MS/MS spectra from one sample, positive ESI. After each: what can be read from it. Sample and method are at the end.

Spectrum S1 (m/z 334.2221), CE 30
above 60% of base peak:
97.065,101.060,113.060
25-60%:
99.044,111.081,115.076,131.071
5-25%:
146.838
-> C16H32NO6+; most likely C16H28O6 as [M+NH4]+. No structure assigned. Estimated probability 0.76. The spectrum may be mixed. RT = 175 s.
Assigned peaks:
97.065 C6H9O+
99.044 C5H7O2+
101.060 C5H9O2+
111.081 C7H11O+
113.060 C6H9O2+
115.076 C6H11O2+

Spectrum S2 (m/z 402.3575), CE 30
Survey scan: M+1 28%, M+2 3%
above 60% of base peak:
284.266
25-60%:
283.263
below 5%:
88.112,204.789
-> The ion is C23H48NO4+. This scan alone may not settle the call. Some main peaks are unassigned, so the spectrum may be mixed. RT = 173 s

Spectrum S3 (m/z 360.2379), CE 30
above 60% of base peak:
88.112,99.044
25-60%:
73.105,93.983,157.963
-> Best ion formula, uncertain: C18H34NO6+. Estimated probability 0.63. The spectrum may be mixed. RT = 173 s.
Assigned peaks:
88.112 C5H14N+
99.044 C5H7O2+

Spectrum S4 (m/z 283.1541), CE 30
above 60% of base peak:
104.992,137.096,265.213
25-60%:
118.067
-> Best ion formula, uncertain: C15H23O5+. This scan alone may not settle the call. Some main peaks are unassigned, so the spectrum may be mixed. The spectrum may be mixed. RT = 172 s

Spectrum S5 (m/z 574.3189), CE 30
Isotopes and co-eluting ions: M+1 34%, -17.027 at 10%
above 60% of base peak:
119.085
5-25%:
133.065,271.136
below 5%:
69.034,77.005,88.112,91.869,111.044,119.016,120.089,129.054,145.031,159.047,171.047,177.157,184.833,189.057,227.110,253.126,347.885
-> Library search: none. Candidate ion formulas, none certain: C32H48NO6S+ 0.67. If C32H48NO6S+: main product ions: 271.136 C14H23O3S+, 133.065 C9H9O+, 119.085 C9H11+. RT = 174 s

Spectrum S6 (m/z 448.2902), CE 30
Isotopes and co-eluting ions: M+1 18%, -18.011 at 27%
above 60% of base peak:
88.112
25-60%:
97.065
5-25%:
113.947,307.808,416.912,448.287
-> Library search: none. Candidate ion formulas, none certain: C22H42NO8+ 0.51. By mass alone: 97.065 C6H9O+, 88.112 C5H14N+. RT = 175 s

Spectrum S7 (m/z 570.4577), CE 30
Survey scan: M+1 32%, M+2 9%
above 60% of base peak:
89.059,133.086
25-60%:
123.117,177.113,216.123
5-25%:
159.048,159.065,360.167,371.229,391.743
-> The ion is C29H64NO9+. This scan alone may not settle the call. Estimated probability 0.95. RT = 172 s.
Assigned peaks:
89.059 C4H9O2+
123.117 C9H15+
133.086 C6H13O3+
159.065 C7H11O4+
177.113 C8H17O4+
216.123 C10H18NO4+

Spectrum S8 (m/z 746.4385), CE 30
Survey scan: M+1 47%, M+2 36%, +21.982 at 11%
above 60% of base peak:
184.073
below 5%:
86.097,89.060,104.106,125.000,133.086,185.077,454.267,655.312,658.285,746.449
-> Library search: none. Candidate ion formulas, none certain: C42H65ClNO8+ 0.12. RT = 174 s

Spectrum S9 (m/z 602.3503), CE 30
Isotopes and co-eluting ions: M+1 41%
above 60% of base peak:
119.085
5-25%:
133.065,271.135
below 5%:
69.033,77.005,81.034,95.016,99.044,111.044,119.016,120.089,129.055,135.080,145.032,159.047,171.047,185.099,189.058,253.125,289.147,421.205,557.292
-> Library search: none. Candidate ion formulas, none certain: C34H52NO6S+ 0.75. If C34H52NO6S+: fragment formulas: 271.135 C14H23O3S+, 133.065 C9H9O+, 119.085 C9H11+. RT = 175 s

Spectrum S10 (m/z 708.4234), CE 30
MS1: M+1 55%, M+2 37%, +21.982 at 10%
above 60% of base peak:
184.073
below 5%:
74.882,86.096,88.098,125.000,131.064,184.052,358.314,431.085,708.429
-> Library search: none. Candidate ion formulas, none certain: C38H63NO9P+ 0.52; C39H63ClNO8+ 0.08. Top candidate: [M+H]+ of C38H62NO9P. RT = 173 s

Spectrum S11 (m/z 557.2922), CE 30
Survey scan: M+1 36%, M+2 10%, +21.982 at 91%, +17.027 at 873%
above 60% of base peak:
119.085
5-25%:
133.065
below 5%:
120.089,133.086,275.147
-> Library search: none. No confident formula. By mass alone: 119.085 C9H11+. RT = 174 s

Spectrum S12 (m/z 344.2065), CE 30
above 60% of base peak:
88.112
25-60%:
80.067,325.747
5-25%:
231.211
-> Best ion formula, uncertain: C17H30NO6+. This ion alone may not settle the call. Estimated probability 0.82. The spectrum may be mixed. RT = 174 s.
Assigned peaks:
88.112 C5H14N+

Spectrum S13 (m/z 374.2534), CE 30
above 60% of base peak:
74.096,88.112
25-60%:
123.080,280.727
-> Best ion formula, uncertain: C19H36NO6+. Estimated probability 0.85. The spectrum may be mixed. RT = 174 s.
Assigned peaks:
74.096 C4H12N+
88.112 C5H14N+
123.080 C8H11O+

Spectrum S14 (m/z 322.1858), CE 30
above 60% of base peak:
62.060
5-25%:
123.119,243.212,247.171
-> Best ion formula, uncertain: C14H28NO7+. This ion alone may not settle the call. Estimated probability 0.85. The spectrum may be mixed. RT = 173 s.
Assigned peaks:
62.060 C2H8NO+

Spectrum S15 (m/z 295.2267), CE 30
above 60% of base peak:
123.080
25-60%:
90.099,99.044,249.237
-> Best ion formula, uncertain: C18H31O3+. Estimated probability 0.72. The spectrum may be mixed. RT = 173 s.
Assigned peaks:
99.044 C5H7O2+ (C13H24O lost)
123.080 C8H11O+ (C10H20O2 lost)

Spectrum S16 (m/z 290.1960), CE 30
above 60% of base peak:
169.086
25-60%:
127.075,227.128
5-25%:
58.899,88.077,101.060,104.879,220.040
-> C14H28NO5+; most likely C14H24O5 as [M+NH4]+. No structure assigned. Some main peaks are unassigned, so the spectrum may be mixed. The spectrum may be mixed. RT = 172 s

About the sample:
Species: Caenorhabditis elegans
Mass spectrometer: Thermo Orbitrap ID-X Tribrid
Sample: medium: NGM plates with OP50, 51 mM NaCl; genotype: wild type; material: whole worms (day 1 adults); method: positive mode lipidomics, C18; time: day 1 adult; sample source: C.Elegans tissue
Project: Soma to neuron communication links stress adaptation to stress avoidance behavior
